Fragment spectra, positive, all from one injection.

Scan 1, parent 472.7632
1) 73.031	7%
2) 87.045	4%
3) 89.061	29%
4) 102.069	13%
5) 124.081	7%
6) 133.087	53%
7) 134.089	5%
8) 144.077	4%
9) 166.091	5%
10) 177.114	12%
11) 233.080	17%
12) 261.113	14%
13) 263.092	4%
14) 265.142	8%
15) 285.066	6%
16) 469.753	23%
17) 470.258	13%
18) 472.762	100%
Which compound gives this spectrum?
Low-mass fragments fit 89.061 C4H9O2+, 87.045 C4H7O2+. tR 3.8 min.

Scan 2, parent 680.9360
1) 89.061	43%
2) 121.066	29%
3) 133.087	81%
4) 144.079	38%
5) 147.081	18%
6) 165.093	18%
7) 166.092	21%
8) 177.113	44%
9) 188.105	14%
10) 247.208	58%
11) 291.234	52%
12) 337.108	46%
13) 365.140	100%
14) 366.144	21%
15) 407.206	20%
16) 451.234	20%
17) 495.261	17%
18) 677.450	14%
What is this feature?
Low-mass fragments fit 89.061 C4H9O2+. tR 7.0 min.

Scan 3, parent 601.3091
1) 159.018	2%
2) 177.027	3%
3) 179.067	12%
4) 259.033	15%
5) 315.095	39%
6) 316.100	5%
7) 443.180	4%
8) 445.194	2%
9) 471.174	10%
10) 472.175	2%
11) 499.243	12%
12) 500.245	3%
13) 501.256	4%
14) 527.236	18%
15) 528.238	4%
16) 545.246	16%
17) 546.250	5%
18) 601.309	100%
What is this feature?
Ion C28H51NaO10P+, likely [M+Na]+ of C28H51O10P; structure open. tR 8.2 min.
Peaks: 177.027: C4H11NaO4P+; 179.067: C8H12NaO3+; 443.180: C19H33NaO8P+ loss of C9H18O2; 471.174: C20H33NaO9P+ loss of C8H18O; 501.256: C23H43NaO8P+ loss of C5H8O2; 527.236: C24H41NaO9P+ loss of C4H10O; 545.246: C24H43NaO10P+ loss of C4H8; 601.309: C28H51NaO10P+ precursor

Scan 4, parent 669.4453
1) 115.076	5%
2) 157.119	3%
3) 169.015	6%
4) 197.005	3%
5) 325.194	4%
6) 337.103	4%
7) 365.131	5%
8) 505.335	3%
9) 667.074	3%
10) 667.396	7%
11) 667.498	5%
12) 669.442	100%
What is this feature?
Tentative composition C35H67NaO8P+. This ion alone may not settle the call. tR 8.9 min.

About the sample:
Source: Homo sapiens
Instrument: maXis
Preparation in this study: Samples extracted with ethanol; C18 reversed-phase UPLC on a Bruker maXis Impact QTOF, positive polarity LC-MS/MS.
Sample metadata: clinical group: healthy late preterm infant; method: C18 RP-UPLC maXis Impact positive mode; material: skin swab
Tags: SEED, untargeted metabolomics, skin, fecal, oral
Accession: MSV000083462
